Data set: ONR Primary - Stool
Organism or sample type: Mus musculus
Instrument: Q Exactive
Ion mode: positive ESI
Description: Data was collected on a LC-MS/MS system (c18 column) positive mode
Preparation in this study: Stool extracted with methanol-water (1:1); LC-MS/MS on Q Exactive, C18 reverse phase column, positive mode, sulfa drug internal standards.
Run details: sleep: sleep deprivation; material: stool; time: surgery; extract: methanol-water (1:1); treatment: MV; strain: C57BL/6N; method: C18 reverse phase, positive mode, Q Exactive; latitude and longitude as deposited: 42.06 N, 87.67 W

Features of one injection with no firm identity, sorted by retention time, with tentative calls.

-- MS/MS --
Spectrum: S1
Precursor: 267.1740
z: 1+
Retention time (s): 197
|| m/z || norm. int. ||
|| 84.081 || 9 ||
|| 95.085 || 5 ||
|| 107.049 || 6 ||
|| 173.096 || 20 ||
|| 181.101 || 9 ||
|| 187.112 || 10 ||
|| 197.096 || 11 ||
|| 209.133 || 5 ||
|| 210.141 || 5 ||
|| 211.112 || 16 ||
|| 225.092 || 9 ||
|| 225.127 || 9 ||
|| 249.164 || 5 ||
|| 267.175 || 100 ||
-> Neutral losses: H2O to 249.164, C3H6 to 225.127, C4H8 to 211.112. Low-mass fragments fit 95.085 C7H11+. No confident formula. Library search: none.

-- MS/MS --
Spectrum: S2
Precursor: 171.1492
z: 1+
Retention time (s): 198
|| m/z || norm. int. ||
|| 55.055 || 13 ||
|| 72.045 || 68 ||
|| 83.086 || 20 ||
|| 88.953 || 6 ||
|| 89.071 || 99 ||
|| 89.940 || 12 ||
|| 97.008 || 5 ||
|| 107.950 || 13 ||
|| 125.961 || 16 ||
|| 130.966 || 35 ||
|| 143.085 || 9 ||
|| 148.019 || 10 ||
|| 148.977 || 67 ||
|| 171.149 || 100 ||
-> [M+H]+ of C9H18N2O; best candidate, uncertain: 3-Cyclohexyl-1,1-dimethylurea, CN(C)C(=O)NC1CCCCC1.
Peak formulas, by exact mass: 55.055 C4H7+; 72.045 C3H6NO+; 83.086 C6H11+; 89.071 C3H9N2O+; 171.149 C9H19N2O+ (precursor)
Structure candidates for C9H18N2O [M+H]+, most likely first: 60% 3-Cyclohexyl-1,1-dimethylurea, CN(C)C(=O)NC1CCCCC1; 40% none of these

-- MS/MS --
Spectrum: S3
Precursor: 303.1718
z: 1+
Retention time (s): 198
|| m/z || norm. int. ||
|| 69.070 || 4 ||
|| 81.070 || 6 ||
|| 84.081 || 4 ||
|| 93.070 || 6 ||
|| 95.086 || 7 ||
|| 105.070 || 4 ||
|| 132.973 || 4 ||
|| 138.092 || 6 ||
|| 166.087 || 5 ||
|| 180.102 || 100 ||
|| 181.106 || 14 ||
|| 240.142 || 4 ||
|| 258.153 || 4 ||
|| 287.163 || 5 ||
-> Ion formula probably C17H23N2O3+.
Peak formulas, by exact mass: 69.070 C5H9+; 81.070 C6H9+; 93.070 C7H9+; 95.086 C7H11+; 105.070 C8H9+; 138.092 C8H12NO+; 166.087 C9H12NO2+; 180.102 C10H14NO2+

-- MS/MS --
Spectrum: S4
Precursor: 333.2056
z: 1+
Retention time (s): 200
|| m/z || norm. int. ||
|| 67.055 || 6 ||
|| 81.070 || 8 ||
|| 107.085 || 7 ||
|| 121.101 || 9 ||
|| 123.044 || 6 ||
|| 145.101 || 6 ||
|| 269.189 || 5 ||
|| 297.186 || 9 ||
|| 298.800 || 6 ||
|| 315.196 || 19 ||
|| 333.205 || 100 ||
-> [M+H]+ of C20H28O4; best candidate, uncertain: C=C1CCC2C(C)(CO)C(O)CCC2(C)C1C=CC1=CCOC1=O.
Peak formulas, by exact mass: 67.055 C5H7+; 81.070 C6H9+; 107.085 C8H11+; 121.101 C9H13+; 123.044 C7H7O2+; 145.101 C11H13+; 269.189 C19H25O+; 297.186 C20H25O2+; 315.196 C20H27O3+; 333.205 C20H29O4+ (precursor)
Structure candidates for C20H28O4 [M+H]+, most likely first: 59% C=C1CCC2C(C)(CO)C(O)CCC2(C)C1C=CC1=CCOC1=O; 4% CC1CC(O)C2(C)C(C(=O)O)=CCCC2C1(C)CCc1ccoc1; 37% none of these

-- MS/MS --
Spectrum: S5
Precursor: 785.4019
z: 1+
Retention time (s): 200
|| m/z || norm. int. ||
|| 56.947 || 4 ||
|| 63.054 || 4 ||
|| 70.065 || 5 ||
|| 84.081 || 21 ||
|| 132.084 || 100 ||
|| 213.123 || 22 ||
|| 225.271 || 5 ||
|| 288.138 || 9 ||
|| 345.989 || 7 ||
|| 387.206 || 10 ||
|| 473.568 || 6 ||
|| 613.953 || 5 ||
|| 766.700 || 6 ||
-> Ion C38H57N8O8S+, likely [M+H]+ of C38H56N8O8S; structure open.
Peak formulas, by exact mass: 70.065 C4H8N+; 84.081 C5H10N+; 132.084 C6H14NS+
Structure candidates for C38H56N8O8S [M+H]+, most likely first: 10% CSCCC(C(=O)NC(CCC(N)=O)C(=O)NC(C(=O)NC(Cc1c[nH]c2ccccc12)C(=O)N1CCCC1C(=O)N1CCCC1C(=O)O)C(C)C)N(C)C (in silico); 90% none of these

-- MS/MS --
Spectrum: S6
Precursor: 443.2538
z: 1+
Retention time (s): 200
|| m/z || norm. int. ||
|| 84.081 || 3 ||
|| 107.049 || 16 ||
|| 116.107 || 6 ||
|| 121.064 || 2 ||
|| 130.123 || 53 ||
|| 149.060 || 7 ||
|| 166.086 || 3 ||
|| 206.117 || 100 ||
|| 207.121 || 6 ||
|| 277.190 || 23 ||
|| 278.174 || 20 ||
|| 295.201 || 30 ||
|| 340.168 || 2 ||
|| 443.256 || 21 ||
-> Ion C25H35N2O5+, likely [M+H]+ of C25H34N2O5; structure open.
Peak formulas, by exact mass: 107.049 C7H7O+; 116.107 C6H14NO+; 130.123 C7H16NO+; 149.060 C9H9O2+; 206.117 C12H16NO2+; 277.190 C16H25N2O2+; 278.174 C16H24NO3+; 295.201 C16H27N2O3+; 443.256 C25H35N2O5+ (precursor)
Structure candidates for C25H34N2O5 [M+H]+, most likely first: 18% O=C(CCc1ccc(O)cc1)NCCCN(CCCCO)C(=O)CCc1ccc(O)cc1 (in silico); 82% none of these

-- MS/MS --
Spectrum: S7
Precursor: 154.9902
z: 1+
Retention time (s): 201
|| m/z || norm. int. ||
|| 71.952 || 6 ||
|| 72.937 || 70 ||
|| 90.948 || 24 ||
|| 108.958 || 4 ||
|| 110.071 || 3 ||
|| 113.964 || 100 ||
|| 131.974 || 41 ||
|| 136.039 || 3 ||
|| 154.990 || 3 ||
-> Likely inorganic or metal-containing ion.

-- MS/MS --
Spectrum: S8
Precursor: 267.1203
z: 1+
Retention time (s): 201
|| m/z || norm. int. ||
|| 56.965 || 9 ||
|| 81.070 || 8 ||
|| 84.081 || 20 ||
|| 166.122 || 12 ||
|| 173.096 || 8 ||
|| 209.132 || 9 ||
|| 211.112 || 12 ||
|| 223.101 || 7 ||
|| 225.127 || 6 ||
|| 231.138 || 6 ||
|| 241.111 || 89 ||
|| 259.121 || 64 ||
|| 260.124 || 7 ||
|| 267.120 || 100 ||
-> Low-mass fragments fit 84.081 C5H10N+, 81.070 C6H9+. Commonly read as 84.081 (lysine or pipecolate immonium), though other structures fit. No confident formula. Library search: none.
